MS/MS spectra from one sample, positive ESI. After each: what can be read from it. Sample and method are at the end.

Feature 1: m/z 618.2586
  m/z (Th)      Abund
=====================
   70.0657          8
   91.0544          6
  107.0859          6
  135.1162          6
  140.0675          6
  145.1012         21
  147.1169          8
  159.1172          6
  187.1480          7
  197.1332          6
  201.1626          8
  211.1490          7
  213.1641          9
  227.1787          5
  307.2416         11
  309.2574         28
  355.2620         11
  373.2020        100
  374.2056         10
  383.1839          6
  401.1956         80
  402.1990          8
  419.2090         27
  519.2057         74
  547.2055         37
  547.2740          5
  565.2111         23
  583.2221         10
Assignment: Precursor loses H2O + NH3 to 583.2221. Low-mass fragments fit 159.1172 C12H15+, 147.1169 C11H15+, 145.1012 C11H13+, 135.1162 C10H15+, 107.0859 C8H11+, 91.0544 C7H7+, 70.0657 C4H8N+. Retention 4.3 min.

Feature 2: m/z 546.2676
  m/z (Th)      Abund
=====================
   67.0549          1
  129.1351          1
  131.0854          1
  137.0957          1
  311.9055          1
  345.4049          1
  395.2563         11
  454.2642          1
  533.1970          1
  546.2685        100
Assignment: Low-mass fragments fit 131.0854 C10H11+, 67.0549 C5H7+. Formula candidates: C22H45NO12P+ 0.13. Retention 4.3 min.

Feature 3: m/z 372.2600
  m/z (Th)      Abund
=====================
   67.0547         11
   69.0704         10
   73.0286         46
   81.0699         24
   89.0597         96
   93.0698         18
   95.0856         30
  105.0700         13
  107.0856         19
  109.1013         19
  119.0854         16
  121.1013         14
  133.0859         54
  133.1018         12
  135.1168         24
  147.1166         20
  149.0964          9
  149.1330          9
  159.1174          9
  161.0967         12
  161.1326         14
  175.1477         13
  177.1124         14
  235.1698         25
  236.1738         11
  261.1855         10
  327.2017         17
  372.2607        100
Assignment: Precursor loses C2H7N to 327.2017. Low-mass fragments fit 161.1326 C12H17+, 159.1174 C12H15+, 149.1330 C11H17+, 149.0964 C10H13O+, 147.1166 C11H15+, 135.1168 C10H15+, 133.1018 C10H13+, 133.0859 C6H13O3+, 121.1013 C9H13+, 119.0854 C9H11+, 109.1013 C8H13+, 107.0856 C8H11+, 105.0700 C8H9+, 95.0856 C7H11+, 93.0698 C7H9+, 89.0597 C4H9O2+, 81.0699 C6H9+, 73.0286 C3H5O2+, 69.0704 C5H9+, 67.0547 C5H7+. Retention 4.3 min.

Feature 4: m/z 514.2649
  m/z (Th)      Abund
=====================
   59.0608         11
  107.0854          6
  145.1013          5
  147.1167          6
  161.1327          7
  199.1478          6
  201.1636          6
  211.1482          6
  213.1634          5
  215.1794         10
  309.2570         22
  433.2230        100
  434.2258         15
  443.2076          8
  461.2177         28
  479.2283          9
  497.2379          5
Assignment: Low-mass fragments fit 161.1327 C12H17+, 147.1167 C11H15+, 145.1013 C11H13+, 107.0854 C8H11+, 59.0608 C2H7N2+. Retention 4.4 min.

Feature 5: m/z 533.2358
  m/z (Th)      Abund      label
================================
  285.1458          1 C16H22NaO3+
  395.2557         14 C24H36NaO3+
  396.2601          2
  429.2441          1
  461.2148          1 C24H38NaO3S2+
  533.2365        100 precursor
Assignment: Likely formula C27H42O5S2 ([M+Na]+, ion C27H42NaO5S2+). Another ion of the same compound would help confirm this. Confidence 0.79. Retention 4.5 min.

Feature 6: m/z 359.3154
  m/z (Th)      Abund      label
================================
   57.0703         36    C4H9+
   67.0546         36    C5H7+
   69.0702         84    C5H9+
   81.0700         59    C6H9+
   83.0857         71   C6H11+
   93.0699         35    C7H9+
   95.0855         80   C7H11+
   97.1012         54   C7H13+
  105.0336         42
  105.0700         27    C8H9+
  107.0855         34   C8H11+
  109.1013         50   C8H13+
  111.1167         38   C8H15+
  117.0697         29    C9H9+
  119.0854         25   C9H11+
  121.1013         33   C9H13+
  123.1169         51   C9H15+
  131.0859         35  C10H11+
  133.1017         24  C10H13+
  135.1168         23  C10H15+
  143.0854         23
  145.1012         23  C11H13+
  147.1166         34  C11H15+
  161.1320         22  C12H17+
  163.0755        100
  191.1796         26  C14H23+
  273.2564         30  C20H33+
  291.2677         22 C20H35O+
Assignment: Ion formula probably C21H43O4+. Confidence 0.89. Retention 4.5 min.

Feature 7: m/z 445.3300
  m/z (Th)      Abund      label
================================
   55.0547         31    C4H7+
   57.0704         67    C4H9+
   59.0608         38
   67.0545         34    C5H7+
   73.0286         67  C3H5O2+
   81.0701         32    C6H9+
   83.0856         23   C6H11+
   85.0285         37  C4H5O2+
   89.0595         39
   93.0698         31    C7H9+
   95.0857         39   C7H11+
  101.0709        100
  105.0702         21    C8H9+
  119.0851         28   C9H11+
  121.1006         25   C9H13+
  133.0859         27
  133.1014         23  C10H13+
  144.0656         30
  145.1011         30  C11H13+
  149.0962         93 C10H13O+
  199.0728        100
  225.1097         40
  299.1617         37
  387.2497         30
  409.3103         21 C28H41O2+
  410.3250         33
  426.3111         21 C28H42O3+•
  427.3208         65 C28H43O3+
Assignment: Ion formula probably C28H45O4+. Confidence 0.59. Retention 4.5 min.
Ranked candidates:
3beta,5alpha,9alpha-trihydroxyergosta-7,22-dien-6-one, CC(C)C(C)C=CC(C)C1CCC2C3=CC(=O)C4(O)CC(O)CCC4(C)C3(O)CCC21C as [M+H]+ 15%
ecraprost, CCCCCC(O)C=CC1C(CCCCCCC(=O)OCCCC)=C(OC(=O)CCC)CC1O as [M+H-2H2O]+ 5%
something else 80%

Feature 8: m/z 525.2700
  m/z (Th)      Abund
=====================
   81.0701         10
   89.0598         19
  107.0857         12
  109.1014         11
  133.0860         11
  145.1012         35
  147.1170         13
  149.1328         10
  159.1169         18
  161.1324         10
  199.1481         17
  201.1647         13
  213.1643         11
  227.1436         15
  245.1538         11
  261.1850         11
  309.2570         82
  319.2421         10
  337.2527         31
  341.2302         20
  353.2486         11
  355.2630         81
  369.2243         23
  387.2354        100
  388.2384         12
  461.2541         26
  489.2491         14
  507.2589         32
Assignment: Precursor loses H2O to 507.2589, 2 H2O to 489.2491, CH2O2 + H2O to 461.2541, C12H20O10 to 201.1647. Low-mass fragments fit 161.1324 C12H17+, 159.1169 C12H15+, 149.1328 C11H17+, 147.1170 C11H15+, 145.1012 C11H13+, 133.0860 C6H13O3+, 109.1014 C8H13+, 107.0857 C8H11+, 89.0598 C4H9O2+, 81.0701 C6H9+. Formula candidates: C28H37N4O6+ 0.37. Retention 4.6 min.

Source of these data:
Source given for the study: environmental samples
Mass spectrometer: Q Exactive
Preparation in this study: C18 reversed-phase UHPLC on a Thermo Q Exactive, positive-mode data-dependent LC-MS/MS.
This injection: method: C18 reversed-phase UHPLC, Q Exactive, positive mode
Project: EMP 500 Metabolomics
MassIVE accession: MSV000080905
